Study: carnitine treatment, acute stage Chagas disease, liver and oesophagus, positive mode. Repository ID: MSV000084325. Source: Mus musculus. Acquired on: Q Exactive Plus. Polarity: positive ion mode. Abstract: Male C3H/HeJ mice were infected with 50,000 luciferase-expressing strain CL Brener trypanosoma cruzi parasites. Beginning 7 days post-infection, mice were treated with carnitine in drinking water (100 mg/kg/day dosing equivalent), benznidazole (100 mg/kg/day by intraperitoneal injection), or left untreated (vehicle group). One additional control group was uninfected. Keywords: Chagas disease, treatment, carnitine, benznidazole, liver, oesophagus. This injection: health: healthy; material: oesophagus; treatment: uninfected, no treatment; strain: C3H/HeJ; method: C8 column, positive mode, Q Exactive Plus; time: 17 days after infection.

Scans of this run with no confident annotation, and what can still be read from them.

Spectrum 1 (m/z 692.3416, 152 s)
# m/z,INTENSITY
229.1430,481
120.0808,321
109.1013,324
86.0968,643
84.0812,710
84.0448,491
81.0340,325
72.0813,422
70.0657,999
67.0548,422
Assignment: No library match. No confident formula. Small ions: 120.0808 C8H10N+, 109.1013 C8H13+, 86.0968 C5H12N+, 84.0812 C5H10N+, 84.0448 C4H6NO+, 81.0340 C5H5O+, 72.0813 C4H10N+, 70.0657 C4H8N+, 67.0548 C5H7+. Possible markers: 120.0808 (phenylalanine immonium), 86.0968 (leucine or isoleucine immonium), 84.0812 (lysine or pipecolate immonium).

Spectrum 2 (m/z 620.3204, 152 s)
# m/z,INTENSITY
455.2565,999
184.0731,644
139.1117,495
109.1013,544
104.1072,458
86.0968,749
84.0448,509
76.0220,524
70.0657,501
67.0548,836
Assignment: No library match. No confident formula. Small ions: 109.1013 C8H13+, 104.1072 C5H14NO+, 86.0968 C5H12N+, 84.0448 C4H6NO+, 70.0657 C4H8N+, 67.0548 C5H7+. Possible markers: 104.1072 (choline), 84.0448 (glutamate or glutamine fragment), 70.0657 (proline immonium).

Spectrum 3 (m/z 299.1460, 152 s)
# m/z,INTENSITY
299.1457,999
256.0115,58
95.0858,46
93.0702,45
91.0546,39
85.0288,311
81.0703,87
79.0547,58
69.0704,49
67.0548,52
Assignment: Best ion formula, uncertain: C13H24NaO6+. Another ion of the same compound would help confirm this. (p = 0.60).
Peak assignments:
67.0548 = C5H7+
69.0704 = C5H9+
79.0547 = C6H7+
81.0703 = C6H9+
85.0288 = C4H5O2+
91.0546 = C7H7+
93.0702 = C7H9+
95.0858 = C7H11+
299.1457 = C13H24NaO6+ (precursor)
